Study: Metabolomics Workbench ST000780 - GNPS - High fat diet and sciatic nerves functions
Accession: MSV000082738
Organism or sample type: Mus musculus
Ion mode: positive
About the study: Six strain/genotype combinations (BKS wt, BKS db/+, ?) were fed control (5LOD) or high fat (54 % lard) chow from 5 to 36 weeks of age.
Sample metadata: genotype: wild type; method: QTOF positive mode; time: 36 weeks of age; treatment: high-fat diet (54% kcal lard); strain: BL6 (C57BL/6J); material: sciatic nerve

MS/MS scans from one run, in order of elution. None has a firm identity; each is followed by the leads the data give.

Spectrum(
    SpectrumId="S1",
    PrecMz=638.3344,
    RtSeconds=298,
    peakList=[(223.0519, 35), (279.1151, 38), (335.1771, 51), (453.1231, 67, "C21H27O7P2+"), (509.1852, 247, "C25H35O7P2+"), (565.2468, 219, "C29H43O7P2+"), (621.3083, 999, "C33H51O7P2+"), (638.3352, 148, "C33H54NO7P2+ (precursor)")]
)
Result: Tentative composition C33H54NO7P2+. (p = 0.59).
Structure candidates for C33H50O7P2 [M+NH4]+, most likely first: CC(C)(C)c1ccc(OP2OCC3(CO2)COP(=O)(Oc2ccc(C(C)(C)C)cc2C(C)(C)C)OC3)c(C(C)(C)C)c1 0.39; something else 0.61

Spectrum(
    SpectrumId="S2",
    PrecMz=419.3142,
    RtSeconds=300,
    peakList=[(57.0725, 80), (71.0871, 188), (85.1025, 142, "C6H13+"), (127.1483, 182, "C9H19+"), (149.0233, 999, "C8H5O3+"), (167.0336, 34), (275.1649, 251, "C17H23O3+"), (293.1754, 92, "C17H25O4+"), (419.3148, 794, "C26H43O4+ (precursor)")]
)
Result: [M+H]+ of C26H42O4; probably Diisononyl phthalate, CC(C)CCCCCCOC(=O)c1ccccc1C(=O)OCCCCCCC(C)C or a near isomer. (p = 0.76).
Structure candidates for C26H42O4 [M+H]+, most likely first: Diisononyl phthalate, CC(C)CCCCCCOC(=O)c1ccccc1C(=O)OCCCCCCC(C)C 0.76; Bis(3,5,5-trimethylhexyl) phthalate, CC(CCOC(=O)c1ccccc1C(=O)OCCC(C)CC(C)(C)C)CC(C)(C)C 0.08; something else 0.16

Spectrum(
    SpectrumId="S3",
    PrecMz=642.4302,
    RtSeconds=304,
    peakList=[(105.0705, 116, "C8H9+"), (385.2940, 65, "C22H41O5+"), (505.3523, 61, "C30H49O6+"), (625.3162, 43), (625.4088, 999, "C38H57O7+"), (642.4316, 464, "C38H60NO7+ (precursor)")]
)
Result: Tentative composition C38H60NO7+. (p = 0.51).
Structure candidates for C38H56O7 [M+NH4]+, most likely first: CCCCCCCCCCCCCCCC(=O)OCC(O)C1OC(c2ccc(C)cc2)OC2COC(c3ccc(C)cc3)OC21 (in silico) 0.10; something else 0.90

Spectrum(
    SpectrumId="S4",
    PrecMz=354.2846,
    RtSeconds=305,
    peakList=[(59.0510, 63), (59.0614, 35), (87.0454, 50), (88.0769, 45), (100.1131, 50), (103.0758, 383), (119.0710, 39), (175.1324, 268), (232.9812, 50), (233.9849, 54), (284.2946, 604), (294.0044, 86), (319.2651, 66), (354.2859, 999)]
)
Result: Fragments with one fitting formula: 119.0710 C5H11O3+, 100.1131 C6H14N+, 88.0769 C4H10NO+, 87.0454 C4H7O2+, 59.0614 C2H7N2+. Tentative formulas, best first: C18H36N5O2+ (57% of fragment height).

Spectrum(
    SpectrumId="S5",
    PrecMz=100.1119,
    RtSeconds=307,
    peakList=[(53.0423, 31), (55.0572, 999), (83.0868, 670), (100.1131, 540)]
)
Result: Composition C6H14N+; not identified further.

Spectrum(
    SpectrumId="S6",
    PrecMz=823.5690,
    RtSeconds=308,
    peakList=[(262.2528, 115, "C18H32N+"), (423.3574, 93, "C25H47N2O3+"), (528.5233, 109), (546.5226, 368, "C36H68NO2+"), (564.5270, 58), (708.5752, 999), (726.5444, 79), (726.5723, 55, "C38H80NO11+"), (726.5958, 73), (726.6074, 155), (736.4221, 44), (806.5386, 471), (806.5762, 114), (823.5597, 286)]
)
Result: A weak lead: SHexCer 36:2;O2, C42H79NO11S, [M+NH4]+. (p = 0.58)

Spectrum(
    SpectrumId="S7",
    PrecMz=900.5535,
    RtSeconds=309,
    peakList=[(623.5040, 999), (883.5306, 163, "C47H80O13P+"), (900.5580, 153, "C47H83NO13P+ (precursor)")]
)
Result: Ion C47H83NO13P+, likely [M+NH4]+ of C47H79O13P; structure open. Likely class: Glycerophospholipids. (p = 0.90)

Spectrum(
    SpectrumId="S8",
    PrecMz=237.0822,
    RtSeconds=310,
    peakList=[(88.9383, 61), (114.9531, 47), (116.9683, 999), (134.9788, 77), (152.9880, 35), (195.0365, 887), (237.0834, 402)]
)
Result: Reads as calcium adduct ion (CaC8H21O3S+). (p = 0.93)

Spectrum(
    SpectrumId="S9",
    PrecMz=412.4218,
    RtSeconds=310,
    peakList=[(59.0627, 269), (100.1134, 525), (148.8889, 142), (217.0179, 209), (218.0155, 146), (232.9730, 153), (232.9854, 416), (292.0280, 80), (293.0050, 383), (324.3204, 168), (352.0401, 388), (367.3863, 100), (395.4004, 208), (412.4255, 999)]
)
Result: Fragments with one fitting formula: 100.1134 C6H14N+.

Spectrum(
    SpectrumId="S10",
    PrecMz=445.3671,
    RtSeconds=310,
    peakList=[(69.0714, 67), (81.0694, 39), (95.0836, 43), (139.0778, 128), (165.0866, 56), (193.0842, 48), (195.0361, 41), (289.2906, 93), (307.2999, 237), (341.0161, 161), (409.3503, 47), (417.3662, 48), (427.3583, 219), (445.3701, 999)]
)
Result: Tentative composition C29H49O3+. This scan alone may not settle the call.

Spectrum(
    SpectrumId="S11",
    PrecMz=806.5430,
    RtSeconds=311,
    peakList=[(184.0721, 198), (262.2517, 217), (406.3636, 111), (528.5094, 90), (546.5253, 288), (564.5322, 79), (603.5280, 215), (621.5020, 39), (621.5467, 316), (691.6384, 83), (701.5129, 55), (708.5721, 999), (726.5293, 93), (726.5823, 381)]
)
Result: Composition C42H80NO11S+; not identified further. This scan alone may not settle the call.

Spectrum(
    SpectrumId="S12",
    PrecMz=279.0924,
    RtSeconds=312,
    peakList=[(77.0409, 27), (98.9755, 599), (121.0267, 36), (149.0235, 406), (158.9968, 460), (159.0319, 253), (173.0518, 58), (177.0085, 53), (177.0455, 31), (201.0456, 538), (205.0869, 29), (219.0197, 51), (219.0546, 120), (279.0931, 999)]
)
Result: Composition C18H16OP+; not identified further. Much of the strong signal is not assigned to this ion.

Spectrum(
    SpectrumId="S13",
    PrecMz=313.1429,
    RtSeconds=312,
    peakList=[(57.0795, 54), (59.0667, 41), (91.0549, 999, "C7H7+"), (100.1151, 53), (118.0867, 58), (119.0917, 295), (121.0303, 78), (149.0243, 883, "C8H5O3+"), (150.0500, 43), (205.0867, 416, "C12H13O3+"), (239.0711, 165, "C15H11O3+"), (295.0923, 244), (295.2244, 61), (296.1940, 31)]
)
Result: [M+H]+ of C19H20O4; probably Benzyl butyl phthalate, CCCCOC(=O)c1ccccc1C(=O)OCc1ccccc1 or a near isomer. (p = 0.79).
Structure candidates for C19H20O4 [M+H]+, most likely first: Benzyl butyl phthalate, CCCCOC(=O)c1ccccc1C(=O)OCc1ccccc1 0.43; something else 0.57

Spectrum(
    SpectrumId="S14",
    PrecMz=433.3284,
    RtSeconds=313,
    peakList=[(57.0712, 113, "C4H9+"), (71.0870, 149, "C5H11+"), (85.1042, 100), (116.9698, 33), (119.0884, 33), (127.1484, 95, "C9H19+"), (141.1617, 33), (141.1663, 43), (149.0227, 427, "C8H5O3+"), (195.0337, 90), (289.1805, 82, "C18H25O3+"), (299.2544, 32), (310.8984, 76), (433.3311, 999, "C27H45O4+ (precursor)")]
)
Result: Ion C27H45O4+, likely [M+H]+ of C27H44O4; structure open. This scan alone may not settle the call. (p = 0.91).
Structure candidates for C27H44O4 [M+H]+, most likely first: 2-O-decyl 1-O-nonyl benzene-1,2-dicarboxylate, CCCCCCCCCCOC(=O)c1ccccc1C(=O)OCCCCCCCCC 0.06; C=CC(C)(C)OC(=O)C(C)C1CCC2C3C(O)CC4CC(O)CCC4(C)C3CCC12C 0.04; something else 0.90

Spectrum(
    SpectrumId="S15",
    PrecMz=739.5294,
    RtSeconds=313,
    peakList=[(59.0636, 20), (381.3019, 26), (549.4856, 16), (550.4828, 377), (550.5114, 187), (556.4677, 196), (680.4641, 446, "C36H68NNaO7P+"), (722.5106, 122, "C39H74NNaO7P+"), (737.1246, 54), (739.5369, 999, "C39H77N2NaO7P+ (precursor)")]
)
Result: Ion C39H77N2NaO7P+, likely [M+Na]+ of C39H77N2O7P; structure open. (p = 0.93)

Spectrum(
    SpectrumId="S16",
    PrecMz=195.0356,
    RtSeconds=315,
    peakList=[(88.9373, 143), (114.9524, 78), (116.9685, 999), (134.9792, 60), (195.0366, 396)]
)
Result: Reads as inorganic or metal-containing ion. (p = 0.80)

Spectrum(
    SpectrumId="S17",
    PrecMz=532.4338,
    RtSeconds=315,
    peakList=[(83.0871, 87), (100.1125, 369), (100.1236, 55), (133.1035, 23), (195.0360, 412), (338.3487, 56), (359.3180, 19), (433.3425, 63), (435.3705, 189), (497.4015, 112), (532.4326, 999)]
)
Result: Losses from the precursor: H2O + NH3 to 497.4015. Fragments with one fitting formula: 100.1125 C6H14N+.

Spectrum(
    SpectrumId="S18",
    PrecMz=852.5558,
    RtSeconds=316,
    peakList=[(575.5019, 999, "C37H67O4+"), (835.5283, 122), (852.5578, 130, "C43H83NO13P+ (precursor)")]
)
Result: Ion C43H83NO13P+, likely [M+NH4]+ of C43H79O13P; structure open. Likely class: Glycerophospholipids. This scan alone may not settle the call. (p = 0.90)

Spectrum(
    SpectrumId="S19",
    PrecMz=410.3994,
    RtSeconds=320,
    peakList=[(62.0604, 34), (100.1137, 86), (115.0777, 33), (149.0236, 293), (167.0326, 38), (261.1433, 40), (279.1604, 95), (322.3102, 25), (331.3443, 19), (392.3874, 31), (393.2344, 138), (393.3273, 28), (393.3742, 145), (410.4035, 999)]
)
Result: Tentative composition C26H52NO2+.

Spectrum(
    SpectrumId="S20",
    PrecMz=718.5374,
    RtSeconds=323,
    peakList=[(135.1169, 39), (184.0764, 298, "C12H10NO+"), (185.0763, 57), (282.2794, 808, "C18H36NO+"), (308.2914, 133), (311.2568, 74, "C19H35O3+"), (339.2874, 62), (575.4670, 151, "C36H63O5+"), (575.4987, 307), (577.5067, 39), (577.5279, 121), (603.5312, 999), (700.5268, 67, "C39H75NO7P+"), (701.5087, 178, "C39H74O8P+")]
)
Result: Tentative composition C39H77NO8P+. This scan alone may not settle the call. (p = 0.72).
Structure candidates for C39H76NO8P [M+H]+, most likely first: CCCCCCC=CCCCCCCCC(=O)NCCOP(=O)(O)OCC(O)COC(=O)CCCCCCCCCCCCCCCCC 0.10; CCCCCCCCC=CCCCCCCCC(=O)OCC(O)COP(=O)(O)OCCNC(=O)CCCCCCCCCCCCCCC 0.05; CCCCCCC=CCCCCCCCCCC(=O)OCC(O)COP(=O)(O)OCCNC(=O)CCCCCCCCCCCCCCC 0.04; CCCCCCCCCCCC=CCCCCC(=O)OCC(O)COP(=O)(O)OCCNC(=O)CCCCCCCCCCCCCCC 0.04; something else 0.77

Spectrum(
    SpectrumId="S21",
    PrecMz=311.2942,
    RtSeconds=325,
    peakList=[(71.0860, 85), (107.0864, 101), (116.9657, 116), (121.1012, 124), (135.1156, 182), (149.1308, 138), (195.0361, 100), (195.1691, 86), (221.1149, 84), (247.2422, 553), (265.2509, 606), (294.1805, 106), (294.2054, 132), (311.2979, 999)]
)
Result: Composition C20H39O2+; not identified further.

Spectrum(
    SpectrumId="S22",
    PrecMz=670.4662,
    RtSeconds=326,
    peakList=[(119.0860, 258, "C9H11+"), (385.2935, 33), (519.3663, 43, "C31H51O6+"), (653.4395, 999, "C40H61O7+"), (670.4653, 384, "C40H64NO7+ (precursor)")]
)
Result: Ion C40H64NO7+, likely [M+NH4]+ of C40H60O7; structure open. (p = 0.79).
Structure candidates for C40H60O7 [M+NH4]+, most likely first: CCCCCCCCCCCCCCCCCC(=O)OCC(O)C1OC(c2ccc(C)cc2)OC2COC(c3ccc(C)cc3)OC21 0.30; CCCCCCCCCCCCCCCCCC(=O)OCC(O)C1OC(c2ccc(C)c(C)c2)OC2COC(c3ccccc3)OC21 (in silico) 0.03; CCCCCCCCCCCCCCCC(=O)OCC(O)C1OC(c2ccc(CC)cc2)OC2COC(c3ccc(CC)cc3)OC21 (in silico) 0.03; something else 0.64

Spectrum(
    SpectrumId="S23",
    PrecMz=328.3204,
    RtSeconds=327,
    peakList=[(57.0716, 45), (71.0897, 80), (88.0740, 47), (93.0691, 46, "C7H9+"), (97.1026, 62, "C7H13+"), (121.1033, 52), (135.1189, 104), (177.1656, 47, "C13H21+"), (247.2397, 275), (265.2534, 261, "C18H33O+"), (293.2147, 121), (311.2209, 86), (311.2970, 999, "C20H39O2+"), (328.3189, 179, "C20H42NO2+ (precursor)")]
)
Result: Tentative composition C20H42NO2+. This ion alone may not settle the call. (p = 0.84)

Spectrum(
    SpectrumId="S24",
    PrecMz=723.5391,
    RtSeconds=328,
    peakList=[(500.4852, 15), (540.4711, 264), (664.4655, 284, "C36H68NNaO6P+"), (723.5405, 999, "C39H77N2NaO6P+ (precursor)")]
)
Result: A weak lead: SM 34:2;O2, C39H77N2O6P, [M+Na]+. (p = 0.55)

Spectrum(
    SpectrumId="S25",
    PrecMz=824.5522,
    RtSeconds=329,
    peakList=[(264.2693, 155, "C18H34N+"), (455.1869, 171), (457.1975, 129), (534.5181, 77), (546.5241, 352, "C36H68NO2+"), (564.5326, 349), (630.4543, 131), (637.5152, 66), (639.5217, 305, "C38H71O7+"), (726.5810, 999), (737.4373, 296), (737.4634, 73), (744.6044, 388, "C42H82NO9+"), (764.4872, 64)]
)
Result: Tentative composition C42H82NO12S+. (p = 0.81)

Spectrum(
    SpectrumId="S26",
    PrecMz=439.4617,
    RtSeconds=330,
    peakList=[(55.0541, 52, "C4H7+"), (83.0897, 80), (100.1131, 999, "C6H14N+"), (133.0842, 46), (214.9513, 44), (239.1500, 113), (239.1565, 62), (240.1475, 31), (245.1312, 62), (352.3578, 72, "C23H46NO+"), (352.3742, 37), (366.3725, 95, "C24H48NO+"), (422.3685, 235), (439.4580, 344)]
)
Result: Composition C28H59N2O+; not identified further. This scan alone may not settle the call. (p = 0.94)

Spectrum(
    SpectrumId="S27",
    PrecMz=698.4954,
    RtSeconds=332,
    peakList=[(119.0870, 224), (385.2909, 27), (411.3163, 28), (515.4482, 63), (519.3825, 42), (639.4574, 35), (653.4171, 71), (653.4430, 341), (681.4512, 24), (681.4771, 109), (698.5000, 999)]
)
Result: Losses from the precursor: NH3 to 681.4771, C2H7N to 653.4430. Fragments with one fitting formula: 119.0870 C9H11+.

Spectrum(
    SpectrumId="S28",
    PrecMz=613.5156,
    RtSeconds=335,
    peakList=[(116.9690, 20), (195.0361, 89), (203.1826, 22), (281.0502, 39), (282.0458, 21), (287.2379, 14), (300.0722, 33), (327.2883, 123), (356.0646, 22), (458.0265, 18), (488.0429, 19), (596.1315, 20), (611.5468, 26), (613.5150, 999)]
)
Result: No annotation.

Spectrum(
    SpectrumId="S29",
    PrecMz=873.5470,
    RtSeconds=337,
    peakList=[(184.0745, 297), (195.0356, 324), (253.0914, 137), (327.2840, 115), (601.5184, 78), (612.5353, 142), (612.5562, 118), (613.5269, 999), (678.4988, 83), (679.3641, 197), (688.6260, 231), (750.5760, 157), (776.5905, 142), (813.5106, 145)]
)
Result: Tentative composition C46H82O13P+.
